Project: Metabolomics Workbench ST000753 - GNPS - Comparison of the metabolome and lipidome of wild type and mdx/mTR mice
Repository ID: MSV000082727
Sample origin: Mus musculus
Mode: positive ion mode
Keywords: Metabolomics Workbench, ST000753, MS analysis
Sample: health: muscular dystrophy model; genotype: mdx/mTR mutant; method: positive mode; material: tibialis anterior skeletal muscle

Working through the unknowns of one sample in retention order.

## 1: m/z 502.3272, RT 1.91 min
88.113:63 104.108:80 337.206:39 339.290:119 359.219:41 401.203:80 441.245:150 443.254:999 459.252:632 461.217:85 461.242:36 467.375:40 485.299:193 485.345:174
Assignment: Fragment formulas: 485.299 C24H47NaO6P+, 443.254 C21H41NaO6P+, 339.290 C21H39O3+. Likely the lipid LPC O-16:1 (C24H50NO6P, [M+Na]+).

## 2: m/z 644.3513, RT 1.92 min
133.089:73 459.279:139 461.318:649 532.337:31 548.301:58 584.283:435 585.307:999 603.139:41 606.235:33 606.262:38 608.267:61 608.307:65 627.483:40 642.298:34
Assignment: Tentatively the lipid PC 22:2;O2 (C30H56NO10P, [M+Na]+). A better scan would help confirm this.

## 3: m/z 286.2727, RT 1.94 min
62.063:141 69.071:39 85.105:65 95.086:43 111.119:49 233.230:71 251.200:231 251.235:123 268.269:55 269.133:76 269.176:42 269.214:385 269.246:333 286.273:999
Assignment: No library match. No confident formula. Mass differences fit NH3 to 269.246, H2O + NH3 to 251.235.

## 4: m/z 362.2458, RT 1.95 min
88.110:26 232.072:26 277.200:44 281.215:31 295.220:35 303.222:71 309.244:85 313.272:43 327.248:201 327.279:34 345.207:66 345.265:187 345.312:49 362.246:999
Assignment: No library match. No confident formula.

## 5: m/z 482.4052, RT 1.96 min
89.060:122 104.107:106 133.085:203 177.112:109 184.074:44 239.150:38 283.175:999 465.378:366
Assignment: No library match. No confident formula. Mass differences fit NH3 to 465.378. Small ions: 104.107 C5H14NO+, 89.060 C4H9O2+.

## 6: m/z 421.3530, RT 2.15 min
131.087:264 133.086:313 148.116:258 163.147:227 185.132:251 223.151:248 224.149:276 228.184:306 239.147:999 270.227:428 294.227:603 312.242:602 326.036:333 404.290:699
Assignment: Best ion formula, uncertain: C23H49O6+. A better scan would help confirm this.

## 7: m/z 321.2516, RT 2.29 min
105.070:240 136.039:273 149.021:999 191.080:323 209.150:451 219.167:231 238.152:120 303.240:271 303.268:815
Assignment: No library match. No confident formula. Mass differences fit H2O to 303.240. Small ions: 105.070 C8H9+.

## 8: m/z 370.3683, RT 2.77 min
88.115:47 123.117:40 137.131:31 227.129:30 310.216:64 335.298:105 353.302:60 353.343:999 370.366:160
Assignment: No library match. Tentative formulas, best first: C23H48NO2+ 0.82. The first would be C23H47NO2 as [M+H]+. Under C23H48NO2+: main product ions: 353.343 C23H45O2+, 123.117 C9H15+. Mass differences fit NH3 to 353.343.

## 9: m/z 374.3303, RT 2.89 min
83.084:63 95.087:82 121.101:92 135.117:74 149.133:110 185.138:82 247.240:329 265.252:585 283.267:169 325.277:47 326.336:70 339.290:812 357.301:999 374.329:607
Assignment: Fragment formulas: 357.301 C21H41O4+, 339.290 C21H39O3+, 265.252 C18H33O+. Likely the lipid MG 18:1 (C21H40O4, [M+NH4]+).

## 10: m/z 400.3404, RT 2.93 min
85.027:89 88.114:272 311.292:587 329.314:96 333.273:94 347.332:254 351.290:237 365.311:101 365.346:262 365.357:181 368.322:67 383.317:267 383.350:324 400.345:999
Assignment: Best ion formula, uncertain: C23H46NO4+. A better scan would help confirm this.

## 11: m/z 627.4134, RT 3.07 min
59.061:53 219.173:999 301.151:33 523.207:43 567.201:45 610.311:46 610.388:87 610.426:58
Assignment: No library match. Tentative formulas, best first: C35H55N4O6+ 0.08. Small ions: 59.061 C2H7N2+.

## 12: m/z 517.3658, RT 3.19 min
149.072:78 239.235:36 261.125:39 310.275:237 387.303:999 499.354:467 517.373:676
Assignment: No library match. Tentative formulas, best first: C30H49N2O5+ 0.67. Under C30H49N2O5+: fragment formulas: 499.354 C30H47N2O4+, 310.275 C19H36NO2+, 149.072 C8H9N2O+. Mass differences fit H2O to 499.354.

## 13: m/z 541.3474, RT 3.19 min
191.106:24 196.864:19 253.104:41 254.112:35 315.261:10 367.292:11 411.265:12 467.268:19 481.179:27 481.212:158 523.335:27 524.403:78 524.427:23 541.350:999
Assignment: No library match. No confident formula. Mass differences fit H2O to 523.335.

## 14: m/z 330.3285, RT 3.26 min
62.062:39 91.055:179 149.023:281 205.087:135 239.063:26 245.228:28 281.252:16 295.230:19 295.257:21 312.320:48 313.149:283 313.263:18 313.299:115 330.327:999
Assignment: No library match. No confident formula. Small ions: 91.055 C7H7+.

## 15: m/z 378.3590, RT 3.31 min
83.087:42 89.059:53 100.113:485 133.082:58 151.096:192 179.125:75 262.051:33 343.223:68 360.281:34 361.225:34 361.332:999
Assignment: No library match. No confident formula. Mass differences fit NH3 to 361.332. Small ions: 100.113 C6H14N+, 89.059 C4H9O2+.

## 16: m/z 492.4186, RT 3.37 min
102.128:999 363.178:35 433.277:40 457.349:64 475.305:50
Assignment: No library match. Tentative formulas, best first: C27H59NO4P+ 0.10. Small ions: 102.128 C6H16N+.

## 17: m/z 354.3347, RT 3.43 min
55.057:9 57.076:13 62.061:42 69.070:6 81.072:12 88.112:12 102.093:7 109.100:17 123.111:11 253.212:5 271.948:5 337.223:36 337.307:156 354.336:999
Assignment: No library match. No confident formula. Mass differences fit NH3 to 337.307. Small ions: 88.112 C5H14N+, 62.061 C2H8NO+.

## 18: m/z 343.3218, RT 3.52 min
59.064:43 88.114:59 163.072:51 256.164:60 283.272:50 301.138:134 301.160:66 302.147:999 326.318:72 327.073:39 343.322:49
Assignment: Ion formula C21H43O3+; adduct and structure open. Much of the strong signal is not assigned to this ion.

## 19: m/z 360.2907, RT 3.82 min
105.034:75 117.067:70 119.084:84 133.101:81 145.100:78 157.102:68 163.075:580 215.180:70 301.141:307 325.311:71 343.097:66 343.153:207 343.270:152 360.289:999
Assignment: Peaks explained: 163.075 C10H11O2+, 133.101 C10H13+. Best ion formula, uncertain: C23H38NO2+.

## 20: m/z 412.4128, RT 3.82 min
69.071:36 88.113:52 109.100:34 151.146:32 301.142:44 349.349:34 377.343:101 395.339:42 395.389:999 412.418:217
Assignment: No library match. Tentative formulas, best first: C26H54NO2+ 0.45.

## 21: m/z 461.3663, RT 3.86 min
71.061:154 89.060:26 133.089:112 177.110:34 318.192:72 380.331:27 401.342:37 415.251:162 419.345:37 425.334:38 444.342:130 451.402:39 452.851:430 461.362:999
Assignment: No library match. No confident formula. Small ions: 89.060 C4H9O2+, 71.061 C3H7N2+.

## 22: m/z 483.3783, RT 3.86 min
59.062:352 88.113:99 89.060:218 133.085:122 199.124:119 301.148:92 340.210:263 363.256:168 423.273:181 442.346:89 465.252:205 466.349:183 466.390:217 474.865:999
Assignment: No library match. No confident formula. Small ions: 89.060 C4H9O2+, 88.113 C5H14N+.

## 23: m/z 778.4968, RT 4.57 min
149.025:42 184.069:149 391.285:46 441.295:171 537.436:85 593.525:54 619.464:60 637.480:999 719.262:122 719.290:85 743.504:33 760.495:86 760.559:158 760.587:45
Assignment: Assigned ions: 760.495 C43H71NO8P+, 391.285 C24H39O4+. Best ion formula, uncertain: C43H73NO9P+.

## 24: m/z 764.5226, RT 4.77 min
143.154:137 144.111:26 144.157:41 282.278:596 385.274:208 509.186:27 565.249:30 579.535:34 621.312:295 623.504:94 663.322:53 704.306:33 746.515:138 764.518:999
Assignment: Fragment formulas: 746.515 C43H73NO7P+, 282.278 C18H36NO+. Best ion formula, uncertain: C43H75NO8P+. Likely class: Glycerophospholipids.
Structure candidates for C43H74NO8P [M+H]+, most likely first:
- CCC=CCC=CCC=CCC=CCC=CCC=CCCC(=O)OCC(O)COP(=O)(O)OCCNC(=O)CCCCCCCCCCCCCCC 21%
- other 79%

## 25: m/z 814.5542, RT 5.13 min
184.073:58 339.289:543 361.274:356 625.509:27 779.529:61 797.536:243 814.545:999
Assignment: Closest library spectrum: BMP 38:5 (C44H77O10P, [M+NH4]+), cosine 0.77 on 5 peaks; too weak to name it. No confident formula.

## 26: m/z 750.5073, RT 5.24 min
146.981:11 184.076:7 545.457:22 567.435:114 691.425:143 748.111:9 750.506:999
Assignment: Ion formula C40H74NNaO8P+; adduct and structure open.

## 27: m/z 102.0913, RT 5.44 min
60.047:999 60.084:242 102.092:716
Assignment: Best ion formula, uncertain: C5H12NO+.

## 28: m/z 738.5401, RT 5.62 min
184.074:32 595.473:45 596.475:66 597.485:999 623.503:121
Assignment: Best ion formula, uncertain: C42H77NO7P+.

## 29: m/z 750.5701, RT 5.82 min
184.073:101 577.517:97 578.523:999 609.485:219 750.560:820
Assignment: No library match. Tentative formulas, best first: C40H81NO9P+ 0.14.
